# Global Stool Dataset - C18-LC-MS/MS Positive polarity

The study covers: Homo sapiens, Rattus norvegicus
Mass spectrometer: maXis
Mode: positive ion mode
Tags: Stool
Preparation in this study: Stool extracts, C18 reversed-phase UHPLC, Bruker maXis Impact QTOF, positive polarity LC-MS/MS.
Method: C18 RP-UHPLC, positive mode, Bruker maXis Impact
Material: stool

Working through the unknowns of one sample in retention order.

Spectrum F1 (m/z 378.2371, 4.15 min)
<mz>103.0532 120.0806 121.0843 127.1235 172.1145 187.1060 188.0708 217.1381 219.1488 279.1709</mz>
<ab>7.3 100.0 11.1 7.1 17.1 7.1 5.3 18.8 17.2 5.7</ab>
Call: C20H32N3O4+; most likely C20H31N3O4 as [M+H]+. No structure assigned. This scan alone may not settle the call. Estimated probability 0.88.
Ranked candidates for C20H31N3O4 [M+H]+: Val-Phe-Ile, CCC(C)C(NC(=O)C(Cc1ccccc1)NC(=O)C(N)C(C)C)C(=O)O 0.07; Phe-Val-Ile, CCC(C)C(NC(=O)C(NC(=O)C(N)Cc1ccccc1)C(C)C)C(=O)O 0.03; Val-Phe-Leu, CC(C)CC(NC(=O)C(Cc1ccccc1)NC(=O)C(N)C(C)C)C(=O)O 0.03; none of these 0.87

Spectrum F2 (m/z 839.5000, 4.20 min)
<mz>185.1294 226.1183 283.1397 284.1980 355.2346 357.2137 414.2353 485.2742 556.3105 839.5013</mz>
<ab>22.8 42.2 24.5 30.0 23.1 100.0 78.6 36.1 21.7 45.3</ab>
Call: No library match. No formula scored well.

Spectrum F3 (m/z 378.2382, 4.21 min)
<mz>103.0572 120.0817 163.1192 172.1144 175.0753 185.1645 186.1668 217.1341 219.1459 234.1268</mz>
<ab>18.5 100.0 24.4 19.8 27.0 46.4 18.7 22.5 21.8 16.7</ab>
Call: Tentatively Val-Phe-Ile, CCC(C)C(NC(=O)C(Cc1ccccc1)NC(=O)C(N)C(C)C)C(=O)O or a related isomer (C20H31N3O4, [M+H]+). This scan alone may not settle the call. Estimated probability 0.50.
Ranked candidates for C20H31N3O4 [M+H]+: Val-Phe-Ile, CCC(C)C(NC(=O)C(Cc1ccccc1)NC(=O)C(N)C(C)C)C(=O)O 0.08; Phe-Val-Ile, CCC(C)C(NC(=O)C(NC(=O)C(N)Cc1ccccc1)C(C)C)C(=O)O 0.04; Val-Phe-Leu, CC(C)CC(NC(=O)C(Cc1ccccc1)NC(=O)C(N)C(C)C)C(=O)O 0.03; none of these 0.85

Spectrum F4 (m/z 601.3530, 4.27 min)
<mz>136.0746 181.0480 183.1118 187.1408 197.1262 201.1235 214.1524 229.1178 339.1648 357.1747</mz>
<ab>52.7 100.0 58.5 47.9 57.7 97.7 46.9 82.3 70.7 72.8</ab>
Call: C27H49N6O9+; most likely C27H48N6O9 as [M+H]+. No structure assigned. This scan alone may not settle the call. Estimated probability 0.85.

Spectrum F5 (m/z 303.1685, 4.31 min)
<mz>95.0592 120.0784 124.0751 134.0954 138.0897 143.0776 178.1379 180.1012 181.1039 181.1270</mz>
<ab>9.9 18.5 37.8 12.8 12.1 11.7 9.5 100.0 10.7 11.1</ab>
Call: C17H23N2O3+; most likely C17H22N2O3 as [M+H]+. No structure assigned. This scan alone may not settle the call. Estimated probability 0.75.

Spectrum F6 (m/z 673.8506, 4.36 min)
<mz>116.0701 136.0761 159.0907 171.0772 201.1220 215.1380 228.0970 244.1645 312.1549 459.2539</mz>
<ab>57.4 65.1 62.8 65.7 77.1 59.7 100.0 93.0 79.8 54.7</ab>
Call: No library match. No formula scored well. By mass alone: 116.0701 C5H10NO2+.

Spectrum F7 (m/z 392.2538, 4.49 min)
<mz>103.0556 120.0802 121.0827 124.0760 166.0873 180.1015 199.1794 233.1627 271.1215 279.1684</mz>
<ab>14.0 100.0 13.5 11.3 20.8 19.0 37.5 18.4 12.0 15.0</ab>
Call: Peaks explained: 279.1684 C15H23N2O3+, 233.1627 C14H21N2O+, 199.1794 C11H23N2O+, 180.1015 C10H14NO2+, 166.0873 C9H12NO2+, 120.0802 C8H10N+. Best ion formula, uncertain: C21H34N3O4+. Estimated probability 0.56.
Ranked candidates for C21H33N3O4 [M+H]+: Phe-Leu-Ile, CCC(C)C(NC(=O)C(CC(C)C)NC(=O)C(N)Cc1ccccc1)C(=O)O 0.10; Phe-Ile-Ile, CCC(C)C(NC(=O)C(NC(=O)C(N)Cc1ccccc1)C(C)CC)C(=O)O 0.07; Leu-Phe-Leu, CC(C)CC(N)C(=O)NC(Cc1ccccc1)C(=O)NC(CC(C)C)C(=O)O 0.06; Leu-Leu-Phe, CC(C)CC(N)C(=O)NC(CC(C)C)C(=O)NC(Cc1ccccc1)C(=O)O 0.05; Phe-Leu-Leu, CC(C)CC(NC(=O)C(CC(C)C)NC(=O)C(N)Cc1ccccc1)C(=O)O 0.04; none of these 0.68

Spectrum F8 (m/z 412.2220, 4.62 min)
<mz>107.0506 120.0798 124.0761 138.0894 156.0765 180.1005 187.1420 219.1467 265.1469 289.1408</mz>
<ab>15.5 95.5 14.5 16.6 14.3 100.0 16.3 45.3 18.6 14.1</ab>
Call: Best ion formula, uncertain: C23H30N3O4+. This scan alone may not settle the call. Estimated probability 0.70.
Ranked candidates for C23H29N3O4 [M+H]+: Val-Phe-Phe, CC(C)C(N)C(=O)NC(Cc1ccccc1)C(=O)NC(Cc1ccccc1)C(=O)O 0.23; Phe-Val-Phe, CC(C)C(NC(=O)C(N)Cc1ccccc1)C(=O)NC(Cc1ccccc1)C(=O)O 0.08; Phe-Phe-Val, CC(C)C(NC(=O)C(Cc1ccccc1)NC(=O)C(N)Cc1ccccc1)C(=O)O 0.05; none of these 0.64

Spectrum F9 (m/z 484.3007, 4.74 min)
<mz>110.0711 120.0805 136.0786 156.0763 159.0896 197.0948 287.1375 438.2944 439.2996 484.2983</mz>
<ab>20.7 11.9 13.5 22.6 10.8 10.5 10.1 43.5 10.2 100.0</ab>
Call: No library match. Ranked ion formulas (unconfirmed): C24H42N3O7+ 0.48. Mass differences fit CH2O2 to 438.2944.

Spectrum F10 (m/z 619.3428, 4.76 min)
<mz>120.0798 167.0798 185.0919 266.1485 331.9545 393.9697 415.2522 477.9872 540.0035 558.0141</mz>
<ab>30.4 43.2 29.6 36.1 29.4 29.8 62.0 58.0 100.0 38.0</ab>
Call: Best ion formula, uncertain: C30H47N6O8+. This scan alone may not settle the call. Estimated probability 0.72.

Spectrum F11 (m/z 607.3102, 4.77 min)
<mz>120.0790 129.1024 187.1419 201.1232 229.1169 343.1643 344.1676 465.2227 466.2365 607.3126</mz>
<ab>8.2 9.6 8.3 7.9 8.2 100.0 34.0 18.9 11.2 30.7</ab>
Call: Best ion formula, uncertain: C33H43N4O7+. This scan alone may not settle the call. Estimated probability 0.80.

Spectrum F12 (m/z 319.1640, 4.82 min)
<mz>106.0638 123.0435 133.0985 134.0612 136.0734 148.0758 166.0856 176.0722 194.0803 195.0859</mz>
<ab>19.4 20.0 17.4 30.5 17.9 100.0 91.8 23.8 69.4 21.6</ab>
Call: Fragments: 194.0803 C10H12NO3+, 166.0856 C9H12NO2+, 148.0758 C9H10NO+, 134.0612 C8H8NO+, 123.0435 C7H7O2+, 106.0638 C7H8N+. C17H23N2O4+; most likely C17H22N2O4 as [M+H]+. No structure assigned. Estimated probability 0.83.

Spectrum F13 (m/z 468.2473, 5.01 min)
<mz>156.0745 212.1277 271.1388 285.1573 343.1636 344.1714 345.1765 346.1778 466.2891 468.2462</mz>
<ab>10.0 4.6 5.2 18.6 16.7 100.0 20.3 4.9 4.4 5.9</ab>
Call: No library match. Ranked ion formulas (unconfirmed): C26H34N3O5+ 0.20.

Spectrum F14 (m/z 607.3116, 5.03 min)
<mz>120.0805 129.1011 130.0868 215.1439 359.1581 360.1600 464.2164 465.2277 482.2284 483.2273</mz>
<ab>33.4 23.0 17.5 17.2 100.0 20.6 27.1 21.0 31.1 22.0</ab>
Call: C33H43N4O7+; most likely C33H42N4O7 as [M+H]+. No structure assigned. Class: Tetrapyrroles and derivatives. This scan alone may not settle the call. Estimated probability 0.86.

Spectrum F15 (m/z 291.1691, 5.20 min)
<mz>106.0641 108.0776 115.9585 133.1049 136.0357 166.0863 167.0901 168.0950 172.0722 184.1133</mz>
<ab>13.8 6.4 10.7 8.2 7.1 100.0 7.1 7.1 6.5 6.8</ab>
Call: C16H23N2O3+; most likely C16H22N2O3 as [M+H]+. No structure assigned. This scan alone may not settle the call. Estimated probability 0.78.

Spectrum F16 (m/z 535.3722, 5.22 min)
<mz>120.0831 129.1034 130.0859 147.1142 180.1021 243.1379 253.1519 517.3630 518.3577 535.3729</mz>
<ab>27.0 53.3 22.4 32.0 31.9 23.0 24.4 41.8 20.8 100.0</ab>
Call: Best ion formula, uncertain: C30H51N2O6+. Class: Steroids and steroid derivatives. This scan alone may not settle the call. Estimated probability 0.84.

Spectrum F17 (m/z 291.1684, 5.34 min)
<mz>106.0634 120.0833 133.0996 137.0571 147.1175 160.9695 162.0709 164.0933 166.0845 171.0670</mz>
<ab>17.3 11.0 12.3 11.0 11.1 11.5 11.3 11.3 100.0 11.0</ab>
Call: C16H23N2O3+; most likely C16H22N2O3 as [M+H]+. No structure assigned. This scan alone may not settle the call. Estimated probability 0.77.

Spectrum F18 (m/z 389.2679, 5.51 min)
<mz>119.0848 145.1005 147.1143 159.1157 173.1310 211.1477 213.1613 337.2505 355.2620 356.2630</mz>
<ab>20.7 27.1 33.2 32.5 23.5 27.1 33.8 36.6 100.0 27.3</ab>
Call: Assigned ions: 213.1613 C16H21+, 211.1477 C16H19+, 173.1310 C13H17+, 159.1157 C12H15+, 145.1005 C11H13+, 119.0848 C9H11+. Ion formula C24H37O4+; adduct and structure open. Class: Steroids and steroid derivatives. Estimated probability 1.00.

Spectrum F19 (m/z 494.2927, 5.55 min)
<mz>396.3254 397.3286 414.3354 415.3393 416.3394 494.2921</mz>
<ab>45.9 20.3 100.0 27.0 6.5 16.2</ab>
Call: Fragments: 414.3354 C27H44NO2+, 396.3254 C27H42NO+. C27H44NO5S+; most likely C27H43NO5S as [M+H]+. No structure assigned. Estimated probability 0.80.

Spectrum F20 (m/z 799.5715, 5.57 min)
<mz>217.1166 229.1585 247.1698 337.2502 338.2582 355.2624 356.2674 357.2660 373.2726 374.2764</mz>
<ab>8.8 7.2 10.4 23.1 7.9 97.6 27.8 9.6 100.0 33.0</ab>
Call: Best ion formula, uncertain: C48H79O9+. This ion alone may not settle the call. Estimated probability 0.77.

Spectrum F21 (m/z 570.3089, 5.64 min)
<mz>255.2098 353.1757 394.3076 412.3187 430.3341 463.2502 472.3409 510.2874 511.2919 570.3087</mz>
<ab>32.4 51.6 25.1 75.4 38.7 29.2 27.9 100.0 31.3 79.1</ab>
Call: Main product ions: 510.2874 C27H44NO6S+, 353.1757 C19H29O4S+, 255.2098 C19H27+. C29H48NO8S+; most likely C29H47NO8S as [M+H]+. No structure assigned. Class: Steroids and steroid derivatives. Estimated probability 0.89.

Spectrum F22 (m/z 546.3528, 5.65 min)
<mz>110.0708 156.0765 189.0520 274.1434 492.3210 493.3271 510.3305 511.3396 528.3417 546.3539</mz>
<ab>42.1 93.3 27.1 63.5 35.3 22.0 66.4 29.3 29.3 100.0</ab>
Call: Assigned ions: 510.3305 C30H44N3O4+, 274.1434 C16H20NO3+, 156.0765 C6H10N3O2+, 110.0708 C5H8N3+. Likely His-CA, CC(CCC(=O)NC(Cc1cnc[nH]1)C(=O)O)C1CCC2C3C(O)CC4CC(O)CCC4(C)C3CC(O)C12C or a close isomer (C30H47N3O6, [M+H]+). Class: Steroids and steroid derivatives. Estimated probability 0.84.
Ranked candidates for C30H47N3O6 [M+H]+: His-CA, CC(CCC(=O)NC(Cc1cnc[nH]1)C(=O)O)C1CCC2C3C(O)CC4CC(O)CCC4(C)C3CC(O)C12C 0.26; CC(CCC(=O)c1ncc(CC(N)C(=O)O)[nH]1)C1CCC2C3C(O)CC4CC(O)CCC4(C)C3CC(O)C12C 0.06; none of these 0.68

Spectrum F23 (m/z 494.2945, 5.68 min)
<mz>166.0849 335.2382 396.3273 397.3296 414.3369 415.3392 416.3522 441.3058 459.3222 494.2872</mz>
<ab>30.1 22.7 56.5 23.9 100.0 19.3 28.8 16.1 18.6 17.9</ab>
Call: C27H44NO5S+; most likely C27H43NO5S as [M+H]+. No structure assigned. This scan alone may not settle the call. Estimated probability 0.76.

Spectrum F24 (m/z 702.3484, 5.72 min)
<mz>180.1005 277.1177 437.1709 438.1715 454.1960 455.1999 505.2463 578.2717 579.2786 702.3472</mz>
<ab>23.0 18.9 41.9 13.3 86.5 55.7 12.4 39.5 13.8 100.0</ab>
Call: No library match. Ranked ion formulas (unconfirmed): C41H47F3N3O4+ 0.84. Top candidate: [M+H]+ of C41H46F3N3O4.

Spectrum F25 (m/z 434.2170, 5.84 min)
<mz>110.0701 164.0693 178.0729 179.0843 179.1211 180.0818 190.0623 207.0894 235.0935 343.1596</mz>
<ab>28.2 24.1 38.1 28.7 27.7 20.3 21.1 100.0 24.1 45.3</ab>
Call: Fragments: 207.0894 C14H11N2+, 179.0843 C14H11+, 178.0729 C7H8N5O+, 110.0701 C5H8N3+. Best ion formula, uncertain: C24H28N5O3+. Estimated probability 0.76.
Ranked candidates: Valeryl-4-hydroxyvalsartan, CC(O)CCC(=O)N(Cc1ccc(-c2ccccc2-c2nn[nH]n2)cc1)C(C(=O)O)C(C)C as [M+H-H2O]+ 0.30; C=CCCC(=O)N(Cc1ccc(-c2ccccc2-c2nn[nH]n2)cc1)C(C(=O)O)C(C)C as [M+H]+ 0.04; CCCC1OC(=O)C(C(C)C)N(Cc2ccc(-c3ccc(-c4nn[nH]n4)cc3)cc2)C1=O as [M+H]+ 0.04; none of these 0.62

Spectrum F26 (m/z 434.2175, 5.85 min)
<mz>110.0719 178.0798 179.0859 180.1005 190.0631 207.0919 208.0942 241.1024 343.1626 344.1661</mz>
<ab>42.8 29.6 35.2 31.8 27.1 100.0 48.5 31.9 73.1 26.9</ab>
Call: Fragment formulas: 241.1024 C19H13+, 207.0919 C14H11N2+, 190.0631 C14H8N+, 180.1005 C10H14NO2+, 179.0859 C14H11+, 110.0719 C5H8N3+. Best ion formula, uncertain: C24H28N5O3+. Estimated probability 0.76.
Ranked candidates: Valeryl-4-hydroxyvalsartan, CC(O)CCC(=O)N(Cc1ccc(-c2ccccc2-c2nn[nH]n2)cc1)C(C(=O)O)C(C)C as [M+H-H2O]+ 0.30; CCC(=O)N(Cc1ccc(-c2ccccc2-c2nn[nH]n2)cc1)CC1(C(=O)O)CCCC1 as [M+H]+ (in silico) 0.04; none of these 0.66

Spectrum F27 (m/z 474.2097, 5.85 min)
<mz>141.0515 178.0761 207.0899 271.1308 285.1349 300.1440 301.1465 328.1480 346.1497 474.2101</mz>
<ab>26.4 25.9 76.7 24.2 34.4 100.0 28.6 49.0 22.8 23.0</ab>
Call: [M+Na]+ of C24H29N5O4, probably Valeryl-4-hydroxyvalsartan, CC(O)CCC(=O)N(Cc1ccc(-c2ccccc2-c2nn[nH]n2)cc1)C(C(=O)O)C(C)C. Estimated probability 0.71.
Ranked candidates for C24H29N5O4 [M+Na]+: Valeryl-4-hydroxyvalsartan, CC(O)CCC(=O)N(Cc1ccc(-c2ccccc2-c2nn[nH]n2)cc1)C(C(=O)O)C(C)C 0.71; none of these 0.29

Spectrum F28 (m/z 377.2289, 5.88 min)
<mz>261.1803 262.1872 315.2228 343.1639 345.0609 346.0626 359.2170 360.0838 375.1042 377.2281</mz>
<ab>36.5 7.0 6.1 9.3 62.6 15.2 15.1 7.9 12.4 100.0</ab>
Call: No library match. No formula scored well. Mass differences fit H2O to 359.2170.

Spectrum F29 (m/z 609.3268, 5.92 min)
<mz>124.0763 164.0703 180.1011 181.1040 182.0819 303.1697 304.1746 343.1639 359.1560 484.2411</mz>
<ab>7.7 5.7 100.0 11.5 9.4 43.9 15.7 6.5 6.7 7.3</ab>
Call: Main product ions: 303.1697 C17H23N2O3+, 182.0819 C9H12NO3+, 180.1011 C10H14NO2+. C33H45N4O7+; most likely C33H44N4O7 as [M+H]+. No structure assigned. Estimated probability 0.82.
Ranked candidates for C33H44N4O7 [M+H]+: CCC1=C(C)C(Cc2[nH]c(Cc3[nH]c(CC4NC(=O)C(C)=C4CCO)c(C)c3CCC(=O)O)c(CCC(=O)O)c2C)NC1=O 0.30; CC=C1C(=O)NC(Cc2[nH]c(Cc3[nH]c(=CC4NC(=O)C(C)C4CC)c(=CO)c3CCC(=O)O)c(CCC(=O)O)c2C)C1C 0.04; CCC1C(=O)NC(Cc2[nH]c(Cc3[nH]c(C=C4NC(=O)C(C)C4CC)c(C)c3CCC(=O)O)c(CCC(=O)O)c2C)C1=CO 0.04; none of these 0.62

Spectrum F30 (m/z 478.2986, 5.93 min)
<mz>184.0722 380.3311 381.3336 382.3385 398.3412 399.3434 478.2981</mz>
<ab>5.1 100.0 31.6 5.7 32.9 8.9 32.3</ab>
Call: Peaks explained: 398.3412 C27H44NO+, 380.3311 C27H42N+. Best ion formula, uncertain: C27H44NO4S+. Estimated probability 0.63.
